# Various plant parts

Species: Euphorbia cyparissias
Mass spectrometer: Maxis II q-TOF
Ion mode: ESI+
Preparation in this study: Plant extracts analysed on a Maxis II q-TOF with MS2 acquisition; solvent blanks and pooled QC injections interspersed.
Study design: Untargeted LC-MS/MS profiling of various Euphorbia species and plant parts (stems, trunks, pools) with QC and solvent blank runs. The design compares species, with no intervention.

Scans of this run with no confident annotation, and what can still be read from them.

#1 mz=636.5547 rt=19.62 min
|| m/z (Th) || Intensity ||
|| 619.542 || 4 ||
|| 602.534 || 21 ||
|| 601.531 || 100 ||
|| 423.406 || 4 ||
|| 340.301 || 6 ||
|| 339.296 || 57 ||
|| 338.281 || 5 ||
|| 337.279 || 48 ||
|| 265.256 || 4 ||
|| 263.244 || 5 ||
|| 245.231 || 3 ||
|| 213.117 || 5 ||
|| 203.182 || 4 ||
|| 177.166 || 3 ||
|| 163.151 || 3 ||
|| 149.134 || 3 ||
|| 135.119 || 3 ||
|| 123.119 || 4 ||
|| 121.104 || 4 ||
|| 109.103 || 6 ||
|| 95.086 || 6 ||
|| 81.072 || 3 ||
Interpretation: Composition C39H74NO5+; not identified further. Much of the strong signal is not assigned to this ion.

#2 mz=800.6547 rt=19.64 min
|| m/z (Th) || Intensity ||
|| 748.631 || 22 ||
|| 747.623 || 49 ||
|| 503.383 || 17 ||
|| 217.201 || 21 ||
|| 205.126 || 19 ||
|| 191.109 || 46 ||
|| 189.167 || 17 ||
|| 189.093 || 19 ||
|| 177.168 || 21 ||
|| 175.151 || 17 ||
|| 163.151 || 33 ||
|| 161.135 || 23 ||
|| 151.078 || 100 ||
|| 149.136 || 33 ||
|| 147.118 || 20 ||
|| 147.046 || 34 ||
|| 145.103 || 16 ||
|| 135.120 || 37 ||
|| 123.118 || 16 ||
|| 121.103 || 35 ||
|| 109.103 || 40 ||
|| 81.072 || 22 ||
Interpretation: Fragments with one fitting formula: 147.118 C11H15+, 123.118 C9H15+.

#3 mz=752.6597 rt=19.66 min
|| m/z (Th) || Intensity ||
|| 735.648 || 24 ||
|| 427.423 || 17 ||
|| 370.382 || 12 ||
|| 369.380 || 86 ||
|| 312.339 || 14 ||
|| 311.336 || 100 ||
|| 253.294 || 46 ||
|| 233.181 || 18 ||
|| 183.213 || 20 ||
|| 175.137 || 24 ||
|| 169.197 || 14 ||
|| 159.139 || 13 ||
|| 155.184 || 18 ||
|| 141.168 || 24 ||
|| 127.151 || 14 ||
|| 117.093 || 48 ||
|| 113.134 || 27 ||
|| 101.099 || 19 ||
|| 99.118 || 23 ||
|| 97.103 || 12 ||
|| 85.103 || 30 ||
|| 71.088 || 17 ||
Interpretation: Tentative composition C42H90NO9+. This scan alone may not settle the call. Much of the strong signal is not assigned to this ion.

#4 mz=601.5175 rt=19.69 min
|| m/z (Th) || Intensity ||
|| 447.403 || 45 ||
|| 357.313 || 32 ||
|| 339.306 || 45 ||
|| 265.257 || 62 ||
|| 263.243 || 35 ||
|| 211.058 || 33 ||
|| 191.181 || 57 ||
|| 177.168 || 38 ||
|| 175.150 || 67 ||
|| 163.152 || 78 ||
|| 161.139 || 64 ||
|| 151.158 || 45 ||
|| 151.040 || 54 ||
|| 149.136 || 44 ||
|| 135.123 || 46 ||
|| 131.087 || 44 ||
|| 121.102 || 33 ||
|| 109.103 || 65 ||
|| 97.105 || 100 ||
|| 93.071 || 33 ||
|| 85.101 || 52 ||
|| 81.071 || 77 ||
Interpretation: Fragments with one fitting formula: 161.139 C6H17N4O+, 131.087 C10H11+, 121.102 C9H13+, 93.071 C7H9+, 85.101 C6H13+, 81.071 C6H9+.

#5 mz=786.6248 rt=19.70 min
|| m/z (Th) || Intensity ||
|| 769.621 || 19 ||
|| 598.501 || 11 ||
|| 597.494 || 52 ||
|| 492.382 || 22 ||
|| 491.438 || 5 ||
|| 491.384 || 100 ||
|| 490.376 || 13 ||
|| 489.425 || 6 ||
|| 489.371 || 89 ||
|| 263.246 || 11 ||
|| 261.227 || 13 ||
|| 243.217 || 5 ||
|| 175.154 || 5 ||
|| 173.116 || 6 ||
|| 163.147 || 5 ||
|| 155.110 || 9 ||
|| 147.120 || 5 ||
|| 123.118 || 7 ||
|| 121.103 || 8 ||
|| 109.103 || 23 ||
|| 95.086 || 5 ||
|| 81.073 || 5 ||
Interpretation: Fragments with one fitting formula: 123.118 C9H15+, 95.086 C7H11+.

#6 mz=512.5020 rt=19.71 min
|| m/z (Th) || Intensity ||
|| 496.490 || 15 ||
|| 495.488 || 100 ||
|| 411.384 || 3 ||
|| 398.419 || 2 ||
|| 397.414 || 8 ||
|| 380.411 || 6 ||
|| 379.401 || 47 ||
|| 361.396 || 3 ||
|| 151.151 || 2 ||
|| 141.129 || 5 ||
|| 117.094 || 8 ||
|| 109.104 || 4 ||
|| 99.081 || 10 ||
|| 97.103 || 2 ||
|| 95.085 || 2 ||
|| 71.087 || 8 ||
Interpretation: Tentative composition C32H66NO3+. Much of the strong signal is not assigned to this ion.

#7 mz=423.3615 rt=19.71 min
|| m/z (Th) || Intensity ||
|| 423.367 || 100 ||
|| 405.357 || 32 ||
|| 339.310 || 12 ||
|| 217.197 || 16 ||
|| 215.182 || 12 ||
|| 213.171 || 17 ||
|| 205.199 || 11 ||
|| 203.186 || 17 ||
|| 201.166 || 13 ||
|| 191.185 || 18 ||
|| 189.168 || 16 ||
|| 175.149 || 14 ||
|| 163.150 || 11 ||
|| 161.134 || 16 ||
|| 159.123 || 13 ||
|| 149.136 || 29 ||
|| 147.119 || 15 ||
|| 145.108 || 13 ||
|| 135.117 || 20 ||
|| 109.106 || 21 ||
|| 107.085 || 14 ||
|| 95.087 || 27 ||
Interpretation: Fragments with one fitting formula: 135.117 C10H15+.

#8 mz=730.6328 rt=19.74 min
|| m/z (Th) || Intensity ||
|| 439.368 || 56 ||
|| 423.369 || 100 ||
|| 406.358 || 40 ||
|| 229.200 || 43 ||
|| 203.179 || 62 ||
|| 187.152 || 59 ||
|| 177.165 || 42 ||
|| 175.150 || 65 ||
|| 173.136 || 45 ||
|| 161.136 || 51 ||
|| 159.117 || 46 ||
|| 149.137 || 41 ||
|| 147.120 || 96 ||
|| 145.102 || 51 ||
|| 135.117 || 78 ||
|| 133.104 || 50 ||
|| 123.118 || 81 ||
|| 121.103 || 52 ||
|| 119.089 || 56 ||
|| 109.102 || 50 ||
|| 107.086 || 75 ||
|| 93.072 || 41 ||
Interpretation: Tentative composition C46H84NO5+. This scan alone may not settle the call.

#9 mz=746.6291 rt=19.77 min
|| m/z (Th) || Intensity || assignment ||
|| 439.357 || 64 ||  ||
|| 405.352 || 57 || C30H45+ ||
|| 299.241 || 53 ||  ||
|| 203.179 || 73 || C15H23+ ||
|| 189.164 || 53 || C14H21+ ||
|| 187.148 || 70 || C14H19+ ||
|| 175.147 || 56 || C13H19+ ||
|| 163.151 || 59 ||  ||
|| 161.133 || 57 || C12H17+ ||
|| 149.132 || 98 || C11H17+ ||
|| 147.118 || 69 || C11H15+ ||
|| 145.104 || 59 ||  ||
|| 135.116 || 95 || C10H15+ ||
|| 133.099 || 63 ||  ||
|| 125.099 || 70 ||  ||
|| 123.118 || 54 ||  ||
|| 121.102 || 88 || C9H13+ ||
|| 119.084 || 66 || C9H11+ ||
|| 109.101 || 95 || C8H13+ ||
|| 107.084 || 100 ||  ||
|| 95.086 || 72 || C7H11+ ||
|| 93.071 || 52 || C7H9+ ||
Interpretation: Composition C46H84NO6+; not identified further. Estimated probability 0.97.

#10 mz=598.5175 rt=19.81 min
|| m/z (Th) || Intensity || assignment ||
|| 410.386 || 16 ||  ||
|| 409.383 || 100 || C30H49+ ||
|| 285.254 || 4 ||  ||
|| 271.240 || 6 || C20H31+ ||
|| 259.241 || 15 || C19H31+ ||
|| 257.223 || 5 ||  ||
|| 229.194 || 4 ||  ||
|| 217.192 || 4 ||  ||
|| 203.178 || 8 || C15H23+ ||
|| 193.194 || 5 || C14H25+ ||
|| 191.179 || 7 || C14H23+ ||
|| 179.176 || 6 ||  ||
|| 173.118 || 6 || C9H17O3+ ||
|| 163.150 || 6 ||  ||
|| 155.105 || 6 ||  ||
|| 151.146 || 5 ||  ||
|| 149.133 || 6 || C11H17+ ||
|| 137.131 || 20 || C10H17+ ||
|| 135.117 || 4 || C10H15+ ||
|| 123.115 || 4 ||  ||
|| 109.100 || 6 || C8H13+ ||
|| 95.085 || 9 || C7H11+ ||
Interpretation: C39H68NO3+; most likely C39H64O3 as [M+NH4]+. No structure assigned. Estimated probability 0.87.

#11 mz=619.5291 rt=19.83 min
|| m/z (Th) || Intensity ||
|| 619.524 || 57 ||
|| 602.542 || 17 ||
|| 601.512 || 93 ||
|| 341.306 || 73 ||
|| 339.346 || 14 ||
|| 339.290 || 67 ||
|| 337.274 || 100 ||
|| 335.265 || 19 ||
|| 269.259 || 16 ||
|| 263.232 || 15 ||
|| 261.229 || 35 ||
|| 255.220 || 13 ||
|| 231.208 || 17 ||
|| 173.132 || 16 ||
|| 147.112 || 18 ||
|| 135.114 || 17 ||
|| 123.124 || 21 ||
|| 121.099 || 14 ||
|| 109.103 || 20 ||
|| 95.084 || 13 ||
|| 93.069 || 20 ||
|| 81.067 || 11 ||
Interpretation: Fragments with one fitting formula: 147.112 C6H15N2O2+.

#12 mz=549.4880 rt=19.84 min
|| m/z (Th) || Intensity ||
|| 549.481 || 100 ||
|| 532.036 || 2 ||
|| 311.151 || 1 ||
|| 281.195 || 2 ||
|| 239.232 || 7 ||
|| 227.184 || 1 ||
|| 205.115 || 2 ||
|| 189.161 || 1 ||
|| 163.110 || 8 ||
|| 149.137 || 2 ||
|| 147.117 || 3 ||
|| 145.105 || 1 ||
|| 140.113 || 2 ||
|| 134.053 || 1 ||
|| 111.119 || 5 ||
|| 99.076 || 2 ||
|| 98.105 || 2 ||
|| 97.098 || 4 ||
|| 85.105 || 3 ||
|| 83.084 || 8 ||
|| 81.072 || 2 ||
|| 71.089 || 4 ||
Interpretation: Fragments with one fitting formula: 147.117 C11H15+.

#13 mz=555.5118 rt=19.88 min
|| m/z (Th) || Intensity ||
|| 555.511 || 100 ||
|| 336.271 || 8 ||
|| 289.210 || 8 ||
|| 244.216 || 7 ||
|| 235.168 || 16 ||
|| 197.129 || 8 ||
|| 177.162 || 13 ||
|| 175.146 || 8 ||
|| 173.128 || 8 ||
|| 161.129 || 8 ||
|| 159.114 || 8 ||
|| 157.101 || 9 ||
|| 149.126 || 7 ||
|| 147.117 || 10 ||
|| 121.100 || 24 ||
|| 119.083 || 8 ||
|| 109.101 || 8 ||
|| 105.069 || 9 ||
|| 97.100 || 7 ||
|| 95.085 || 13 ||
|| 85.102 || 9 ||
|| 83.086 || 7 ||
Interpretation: Fragments with one fitting formula: 157.101 C12H13+, 147.117 C11H15+, 97.100 C7H13+, 85.102 C6H13+, 83.086 C6H11+.

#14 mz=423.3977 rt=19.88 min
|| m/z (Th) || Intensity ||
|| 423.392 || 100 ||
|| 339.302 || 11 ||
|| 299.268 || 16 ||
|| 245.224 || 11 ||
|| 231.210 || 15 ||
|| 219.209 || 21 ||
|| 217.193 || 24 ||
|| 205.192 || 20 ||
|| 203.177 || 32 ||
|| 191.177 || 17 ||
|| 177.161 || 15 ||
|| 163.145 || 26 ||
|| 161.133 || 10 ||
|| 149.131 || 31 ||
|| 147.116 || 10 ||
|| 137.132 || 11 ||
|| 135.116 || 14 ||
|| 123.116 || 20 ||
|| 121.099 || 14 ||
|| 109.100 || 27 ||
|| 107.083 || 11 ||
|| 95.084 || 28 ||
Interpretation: Fragments with one fitting formula: 161.133 C12H17+.

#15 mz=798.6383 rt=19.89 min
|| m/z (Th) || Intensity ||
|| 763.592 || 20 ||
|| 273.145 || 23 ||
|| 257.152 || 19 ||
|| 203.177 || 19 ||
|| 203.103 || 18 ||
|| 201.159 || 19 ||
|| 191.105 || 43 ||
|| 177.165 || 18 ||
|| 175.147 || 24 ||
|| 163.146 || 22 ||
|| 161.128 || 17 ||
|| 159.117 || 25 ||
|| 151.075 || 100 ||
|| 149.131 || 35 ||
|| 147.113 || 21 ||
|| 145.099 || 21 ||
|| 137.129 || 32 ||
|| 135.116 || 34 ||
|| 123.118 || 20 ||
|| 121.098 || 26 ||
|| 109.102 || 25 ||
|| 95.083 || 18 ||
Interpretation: Fragments with one fitting formula: 159.117 C12H15+, 123.118 C9H15+, 109.102 C8H13+.

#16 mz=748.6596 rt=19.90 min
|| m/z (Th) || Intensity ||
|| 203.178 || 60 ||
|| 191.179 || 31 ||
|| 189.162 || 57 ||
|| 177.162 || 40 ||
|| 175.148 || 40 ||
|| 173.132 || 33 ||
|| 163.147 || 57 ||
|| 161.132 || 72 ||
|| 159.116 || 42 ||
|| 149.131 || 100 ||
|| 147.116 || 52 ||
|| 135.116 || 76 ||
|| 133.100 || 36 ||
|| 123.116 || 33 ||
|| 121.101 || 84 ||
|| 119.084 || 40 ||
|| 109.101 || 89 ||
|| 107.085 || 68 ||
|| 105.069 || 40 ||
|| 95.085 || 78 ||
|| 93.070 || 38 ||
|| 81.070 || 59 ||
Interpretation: Fragments with one fitting formula: 161.132 C12H17+, 121.101 C9H13+, 109.101 C8H13+, 105.069 C8H9+, 95.085 C7H11+, 93.070 C7H9+, 81.070 C6H9+.

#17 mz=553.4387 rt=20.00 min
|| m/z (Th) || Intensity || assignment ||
|| 553.439 || 100 || precursor ||
|| 535.420 || 30 ||  ||
|| 473.371 || 23 ||  ||
|| 472.367 || 35 || C34H48O+• ||
|| 336.241 || 26 ||  ||
|| 335.274 || 48 || C25H35+ ||
|| 269.225 || 33 || C20H29+ ||
|| 211.149 || 32 || C16H19+ ||
|| 205.157 || 68 || C14H21O+ ||
|| 203.179 || 43 || C15H23+ ||
|| 189.163 || 37 || C14H21+ ||
|| 177.161 || 73 ||  ||
|| 175.148 || 22 || C13H19+ ||
|| 171.115 || 26 ||  ||
|| 157.101 || 31 || C12H13+ ||
|| 147.116 || 34 || C11H15+ ||
|| 145.102 || 28 || C11H13+ ||
|| 133.101 || 46 || C10H13+ ||
|| 123.117 || 26 || C9H15+ ||
|| 121.100 || 32 || C9H13+ ||
|| 119.084 || 26 ||  ||
|| 109.101 || 32 || C8H13+ ||
Interpretation: C40H57O+; most likely C40H56O as [M+H]+. No structure assigned. Estimated probability 0.84.
Ranked candidates for C40H56O [M+H]+: beta-Cryptoxanthin, CC(C=CC=C(C)C=CC1=C(C)CCCC1(C)C)=CC=CC=C(C)C=CC=C(C)C=CC1=C(C)CC(O)CC1(C)C, p=8%; Mutatochrome, CC(C=CC=C(C)C=CC1=C(C)CCCC1(C)C)=CC=CC=C(C)C=CC=C(C)C1C=C2C(C)(C)CCCC2(C)O1, p=5%; beta-carotene 5,6-epoxide, CC(C=CC=C(C)C=CC1=C(C)CCCC1(C)C)=CC=CC=C(C)C=CC=C(C)C=CC12OC1(C)CCCC2(C)C, p=4%; not listed, p=83%

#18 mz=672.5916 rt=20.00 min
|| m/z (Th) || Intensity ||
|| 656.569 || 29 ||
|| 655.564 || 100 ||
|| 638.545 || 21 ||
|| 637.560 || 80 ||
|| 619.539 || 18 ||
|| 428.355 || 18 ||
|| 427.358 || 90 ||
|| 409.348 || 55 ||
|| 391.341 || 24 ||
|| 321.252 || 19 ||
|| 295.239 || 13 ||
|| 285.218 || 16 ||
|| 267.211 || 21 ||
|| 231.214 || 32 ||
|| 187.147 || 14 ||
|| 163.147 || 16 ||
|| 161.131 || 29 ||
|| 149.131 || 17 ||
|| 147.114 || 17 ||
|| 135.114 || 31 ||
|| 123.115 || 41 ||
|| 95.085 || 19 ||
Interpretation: Precursor loses NH3 to 655.564. Fragments with one fitting formula: 95.085 C7H11+.
